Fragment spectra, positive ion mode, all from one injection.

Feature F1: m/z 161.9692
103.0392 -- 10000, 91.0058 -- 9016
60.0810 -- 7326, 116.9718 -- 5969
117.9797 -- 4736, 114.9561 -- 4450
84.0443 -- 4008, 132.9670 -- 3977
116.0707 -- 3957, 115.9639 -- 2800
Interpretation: Reads as inorganic or metal-containing ion. This scan alone may not settle the call. Estimated probability 0.78. Elutes at 189 s.

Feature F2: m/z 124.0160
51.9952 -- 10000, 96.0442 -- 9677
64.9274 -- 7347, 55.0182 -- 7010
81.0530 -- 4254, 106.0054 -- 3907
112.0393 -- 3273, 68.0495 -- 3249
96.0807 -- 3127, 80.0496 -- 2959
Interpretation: Best ion formula, uncertain: C4H7KNO+. This ion alone may not settle the call. Elutes at 187 s.

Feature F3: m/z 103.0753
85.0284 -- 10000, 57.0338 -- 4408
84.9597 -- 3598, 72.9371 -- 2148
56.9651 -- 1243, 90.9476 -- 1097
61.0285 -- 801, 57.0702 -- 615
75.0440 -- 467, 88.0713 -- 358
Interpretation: Ion C5H11O2+, likely [M+H]+ of C5H10O2; structure open. Elutes at 198 s.

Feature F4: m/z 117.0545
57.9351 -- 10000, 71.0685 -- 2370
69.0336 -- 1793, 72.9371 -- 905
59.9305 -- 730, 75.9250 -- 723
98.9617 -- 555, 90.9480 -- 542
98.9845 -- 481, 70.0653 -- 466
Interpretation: Ion C5H9O3+, likely [M+H]+ of C5H8O3; structure open. Elutes at 186 s.

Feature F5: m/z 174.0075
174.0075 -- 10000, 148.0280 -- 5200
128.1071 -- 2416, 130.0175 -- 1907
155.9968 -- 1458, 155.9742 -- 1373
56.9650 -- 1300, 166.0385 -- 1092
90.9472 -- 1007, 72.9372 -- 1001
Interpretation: Probably not a sample metabolite as such: calcium adduct ion, CaC4H8NO4+. Estimated probability 0.55. Elutes at 185 s.

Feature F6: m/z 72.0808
72.0808 -- 10000 "precursor", 55.0546 -- 9688 "C4H7+ loss of NH3"
57.0576 -- 3145, 56.0498 -- 470 "C3H6N+ loss of CH4"
53.0389 -- 329, 55.0182 -- 134
Interpretation: The ion is C4H10N+. Estimated probability 1.00. Elutes at 188 s.

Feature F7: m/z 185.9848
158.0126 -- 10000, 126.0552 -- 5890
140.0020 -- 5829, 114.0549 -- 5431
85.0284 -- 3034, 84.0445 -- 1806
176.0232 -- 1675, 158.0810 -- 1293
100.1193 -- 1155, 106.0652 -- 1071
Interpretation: Not annotated. Elutes at 192 s.

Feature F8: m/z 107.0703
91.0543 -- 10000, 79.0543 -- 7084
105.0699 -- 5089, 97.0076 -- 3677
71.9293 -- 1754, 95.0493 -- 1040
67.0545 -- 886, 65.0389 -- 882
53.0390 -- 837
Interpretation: Best ion formula, uncertain: C4H11O3+. Much of the strong signal is not assigned to this ion. Elutes at 184 s.

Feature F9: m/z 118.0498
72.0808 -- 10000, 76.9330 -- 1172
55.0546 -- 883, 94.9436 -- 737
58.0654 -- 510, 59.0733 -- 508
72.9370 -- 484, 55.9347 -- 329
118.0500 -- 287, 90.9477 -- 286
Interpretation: Best ion formula, uncertain: C4H8NO3+. Much of the strong signal is not assigned to this ion. Elutes at 190 s.

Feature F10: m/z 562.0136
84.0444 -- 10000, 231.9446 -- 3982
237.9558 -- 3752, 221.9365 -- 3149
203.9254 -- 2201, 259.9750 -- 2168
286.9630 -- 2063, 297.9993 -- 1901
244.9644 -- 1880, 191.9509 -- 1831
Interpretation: Reads as inorganic or metal-containing ion. Estimated probability 0.80. Elutes at 187 s.

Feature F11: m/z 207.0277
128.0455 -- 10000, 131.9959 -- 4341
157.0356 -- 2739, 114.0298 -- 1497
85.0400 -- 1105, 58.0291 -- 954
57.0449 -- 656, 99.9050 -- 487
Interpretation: Tentative formulas, best first: C4H8N4O4P+ (score 0.34, explains 94%); C5H8ClN4O3+ (score 0.14, explains 94%). Neutral losses: C2H5NO2 to 131.9959. Low-mass fragments fit 85.0400 C3H5N2O+, 58.0291 C2H4NO+, 57.0449 C2H5N2+. Elutes at 193 s.

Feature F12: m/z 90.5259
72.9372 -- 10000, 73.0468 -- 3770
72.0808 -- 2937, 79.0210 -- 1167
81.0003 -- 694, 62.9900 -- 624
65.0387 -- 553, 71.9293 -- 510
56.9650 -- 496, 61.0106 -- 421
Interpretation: Unknown. Elutes at 197 s.

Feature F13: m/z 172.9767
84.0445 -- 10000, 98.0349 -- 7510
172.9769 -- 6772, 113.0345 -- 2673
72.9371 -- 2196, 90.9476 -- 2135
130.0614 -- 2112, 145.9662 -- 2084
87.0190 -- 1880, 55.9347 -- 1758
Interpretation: Reads as inorganic or metal-containing ion. Estimated probability 0.80. Elutes at 190 s.

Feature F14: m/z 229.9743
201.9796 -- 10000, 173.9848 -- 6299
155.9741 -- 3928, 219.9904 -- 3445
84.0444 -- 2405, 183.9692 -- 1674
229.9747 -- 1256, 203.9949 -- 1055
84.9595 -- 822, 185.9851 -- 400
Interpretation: Reads as inorganic or metal-containing ion. Estimated probability 0.80. Elutes at 196 s.

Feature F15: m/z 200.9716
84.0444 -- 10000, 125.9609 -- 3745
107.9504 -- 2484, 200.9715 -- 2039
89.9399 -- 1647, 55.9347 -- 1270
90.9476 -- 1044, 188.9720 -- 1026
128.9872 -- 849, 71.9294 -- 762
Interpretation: Reads as inorganic or metal-containing ion. Estimated probability 0.80. Elutes at 189 s.

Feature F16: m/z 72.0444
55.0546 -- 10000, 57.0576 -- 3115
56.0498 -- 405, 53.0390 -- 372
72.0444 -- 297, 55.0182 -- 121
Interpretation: Best ion formula, uncertain: C3H6NO+. Much of the strong signal is not assigned to this ion. Elutes at 190 s.

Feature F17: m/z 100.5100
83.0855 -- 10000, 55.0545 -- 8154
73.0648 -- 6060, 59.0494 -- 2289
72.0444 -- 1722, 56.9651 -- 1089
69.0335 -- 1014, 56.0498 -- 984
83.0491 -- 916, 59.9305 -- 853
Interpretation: No confident match or formula. Elutes at 185 s.

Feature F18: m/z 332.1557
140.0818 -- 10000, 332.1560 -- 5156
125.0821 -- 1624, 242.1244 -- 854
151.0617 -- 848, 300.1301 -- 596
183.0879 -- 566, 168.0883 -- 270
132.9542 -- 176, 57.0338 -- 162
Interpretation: Tentative formulas, best first: C12H22N5O6+ (score 0.65, explains 95%). If right, neutral C12H21N5O6, [M+H]+. If C12H22N5O6+: fragments: 300.1301 C11H18N5O5+, 242.1244 C9H16N5O3+, 183.0879 C7H11N4O2+, 151.0617 C6H7N4O+, 140.0818 C6H10N3O+, 125.0821 C5H9N4+. Elutes at 194 s.

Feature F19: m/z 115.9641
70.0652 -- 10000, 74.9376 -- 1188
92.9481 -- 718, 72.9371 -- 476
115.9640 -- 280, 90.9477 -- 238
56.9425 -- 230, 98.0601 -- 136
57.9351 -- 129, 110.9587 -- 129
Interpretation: Reads as inorganic or metal-containing ion. This scan alone may not settle the call. Estimated probability 0.78. Elutes at 185 s.

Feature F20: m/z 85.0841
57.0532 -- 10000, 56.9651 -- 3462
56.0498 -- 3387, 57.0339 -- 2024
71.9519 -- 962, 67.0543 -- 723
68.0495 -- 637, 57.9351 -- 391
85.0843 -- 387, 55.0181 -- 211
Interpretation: The ion is C5H10N+. What was isolated is the M+1 isotope of that ion. Elutes at 190 s.

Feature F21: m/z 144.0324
108.0556 -- 10000 "C5H6N3+ loss of HCl", 82.0525 -- 9312
144.0320 -- 7832 "precursor", 98.0600 -- 4080
84.0808 -- 3333, 98.0964 -- 2744
85.0284 -- 2703, 116.9720 -- 2054
81.0445 -- 1909 "C4H5N2+ loss of CH2ClN", 126.0550 -- 1212
Interpretation: Best ion formula, uncertain: C5H7ClN3+. Estimated probability 0.61. Elutes at 196 s.

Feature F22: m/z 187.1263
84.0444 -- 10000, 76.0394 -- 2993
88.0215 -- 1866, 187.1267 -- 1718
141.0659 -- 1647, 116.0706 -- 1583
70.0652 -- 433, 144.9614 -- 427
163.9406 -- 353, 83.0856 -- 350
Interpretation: Best ion formula, uncertain: C9H19N2S+. The call may need more than this one scan. Much of the strong signal is not assigned to this ion. Elutes at 183 s.

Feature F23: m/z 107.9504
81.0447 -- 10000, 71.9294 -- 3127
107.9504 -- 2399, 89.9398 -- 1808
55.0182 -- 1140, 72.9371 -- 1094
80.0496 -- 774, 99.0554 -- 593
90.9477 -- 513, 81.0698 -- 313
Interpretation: Reads as inorganic or metal-containing ion. Estimated probability 0.80. Elutes at 186 s.

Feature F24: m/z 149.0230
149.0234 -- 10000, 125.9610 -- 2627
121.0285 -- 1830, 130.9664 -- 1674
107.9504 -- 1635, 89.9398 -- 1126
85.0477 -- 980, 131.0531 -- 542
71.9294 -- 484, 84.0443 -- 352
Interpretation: Reads as inorganic or metal-containing ion. Estimated probability 0.80. Elutes at 194 s.

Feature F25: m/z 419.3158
71.0856 -- 10000 "C5H11+", 149.0235 -- 4844 "C8H5O3+"
85.1012 -- 4241 "C6H13+", 57.0702 -- 3975 "C4H9+"
92.0795 -- 952, 244.1028 -- 616
100.9195 -- 612, 161.8199 -- 606
63.8884 -- 576, 170.8979 -- 561
Interpretation: Ion C26H43O4+, likely [M+H]+ of C26H42O4; structure open. Likely class: Benzene and substituted derivatives. Estimated probability 0.95. Elutes at 194 s.
Candidates for C26H42O4 [M+H]+, with the chance of each: 0.30 Diisononyl phthalate, CC(C)CCCCCCOC(=O)c1ccccc1C(=O)OCCCCCCC(C)C; 0.05 Bis(3,5,5-trimethylhexyl) phthalate, CC(CCOC(=O)c1ccccc1C(=O)OCCC(C)CC(C)(C)C)CC(C)(C)C; 0.03 bis(2,4-dimethylheptyl) benzene-1,2-dicarboxylate, CCCC(C)CC(C)COC(=O)c1ccccc1C(=O)OCC(C)CC(C)CCC; 0.62 not listed

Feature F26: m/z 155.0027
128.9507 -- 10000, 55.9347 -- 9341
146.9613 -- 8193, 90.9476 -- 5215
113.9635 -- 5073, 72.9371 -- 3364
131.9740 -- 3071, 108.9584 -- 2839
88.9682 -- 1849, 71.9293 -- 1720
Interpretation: Reads as inorganic or metal-containing ion. Estimated probability 0.80. Elutes at 184 s.

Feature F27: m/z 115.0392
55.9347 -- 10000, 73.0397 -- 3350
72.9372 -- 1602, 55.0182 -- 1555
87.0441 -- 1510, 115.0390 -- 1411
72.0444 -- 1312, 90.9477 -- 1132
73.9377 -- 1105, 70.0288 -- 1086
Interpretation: Ion C5H7O3+, likely [M+H]+ of C5H6O3; structure open. Much of the strong signal is not assigned to this ion. Elutes at 183 s.

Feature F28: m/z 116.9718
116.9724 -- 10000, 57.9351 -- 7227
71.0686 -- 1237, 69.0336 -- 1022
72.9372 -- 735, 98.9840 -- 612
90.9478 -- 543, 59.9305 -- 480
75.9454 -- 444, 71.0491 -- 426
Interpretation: Reads as inorganic or metal-containing ion. Estimated probability 0.80. Elutes at 184 s.

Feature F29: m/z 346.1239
214.0821 -- 10000 "C8H12N3O4+ loss of C5H8O4", 56.0498 -- 2539 "C3H6N+"
168.0765 -- 1516 "C7H10N3O2+ loss of C6H10O6", 197.0557 -- 1389 "C8H9N2O4+ loss of C5H11NO4"
346.1237 -- 1212 "precursor", 311.1573 -- 215
154.1801 -- 211, 313.2103 -- 198
264.2334 -- 164, 102.9190 -- 156
Interpretation: Tentatively 3-(3-amino-3-carboxypropyl)uridine, NC(CCn1c(=O)ccn(C2OC(CO)C(O)C2O)c1=O)C(=O)O (C13H19N3O8, [M+H]+). Estimated probability 0.66. Elutes at 198 s.
Candidates for C13H19N3O8 [M+H]+, with the chance of each: 0.66 3-(3-amino-3-carboxypropyl)uridine, NC(CCn1c(=O)ccn(C2OC(CO)C(O)C2O)c1=O)C(=O)O; 0.34 not listed

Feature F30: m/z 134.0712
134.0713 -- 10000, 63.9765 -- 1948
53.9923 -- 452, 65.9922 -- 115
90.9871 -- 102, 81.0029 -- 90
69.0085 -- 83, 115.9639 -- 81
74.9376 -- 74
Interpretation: Best ion formula, uncertain: C7H8N3+. Elutes at 190 s.

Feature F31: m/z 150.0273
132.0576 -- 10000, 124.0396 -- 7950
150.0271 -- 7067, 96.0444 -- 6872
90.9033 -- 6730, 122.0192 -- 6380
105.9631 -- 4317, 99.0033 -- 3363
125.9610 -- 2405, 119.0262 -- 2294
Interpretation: Unassigned. Elutes at 186 s.

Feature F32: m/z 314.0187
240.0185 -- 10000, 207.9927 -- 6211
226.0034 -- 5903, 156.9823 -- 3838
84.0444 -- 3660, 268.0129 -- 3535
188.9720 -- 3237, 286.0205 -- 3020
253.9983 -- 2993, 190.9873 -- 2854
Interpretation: Probably not a sample metabolite as such: iron adduct ion, FeC10H14N2O6+. Estimated probability 0.86. Elutes at 189 s.

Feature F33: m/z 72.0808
72.0808 -- 10000 "precursor", 55.0546 -- 9629 "C4H7+ loss of NH3"
57.0576 -- 3086, 56.0498 -- 436 "C3H6N+ loss of CH4"
53.0390 -- 321
Interpretation: The ion is C4H10N+. Estimated probability 1.00. Elutes at 195 s.

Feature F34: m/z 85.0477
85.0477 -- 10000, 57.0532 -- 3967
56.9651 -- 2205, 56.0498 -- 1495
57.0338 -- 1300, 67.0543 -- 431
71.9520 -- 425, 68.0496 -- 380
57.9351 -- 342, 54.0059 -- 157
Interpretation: The ion is C4H6NO+. What was isolated is the M+1 isotope of that ion. Elutes at 188 s.

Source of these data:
Source: Homo sapiens
Preparation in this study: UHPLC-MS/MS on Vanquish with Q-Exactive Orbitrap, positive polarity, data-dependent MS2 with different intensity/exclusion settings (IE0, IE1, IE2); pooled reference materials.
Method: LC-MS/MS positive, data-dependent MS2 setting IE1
Material: cord serum
Title: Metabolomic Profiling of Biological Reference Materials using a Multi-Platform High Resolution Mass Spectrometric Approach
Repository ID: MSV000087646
